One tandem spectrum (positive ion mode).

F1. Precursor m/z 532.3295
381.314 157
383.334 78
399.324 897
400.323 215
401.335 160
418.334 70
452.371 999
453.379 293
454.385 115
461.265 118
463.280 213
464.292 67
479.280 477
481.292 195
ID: Tentative composition C27H50NO7S+. Likely class: Steroids and steroid derivatives. Confidence 0.61. RT = 1209 s.
Annotated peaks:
  381.314: C24H45OS+
  383.334: C24H47OS+
  399.324: C24H47O2S+
  452.371: C27H50NO4+
  461.265: C27H41O4S+
  479.280: C27H43O5S+

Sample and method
Sample origin: Bacteria (unidentified marine isolate)
Instrument: micrOTOF-Q II
Study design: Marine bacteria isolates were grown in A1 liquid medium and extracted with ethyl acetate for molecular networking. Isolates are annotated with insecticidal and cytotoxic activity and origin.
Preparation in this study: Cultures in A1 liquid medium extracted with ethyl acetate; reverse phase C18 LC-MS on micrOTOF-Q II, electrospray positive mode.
Run details: method: C18 reverse phase, ESI positive, micrOTOF-Q II; medium: A1 liquid medium; extract: ethyl acetate; material: bacterial culture extract; insecticidal activity class: C
Study: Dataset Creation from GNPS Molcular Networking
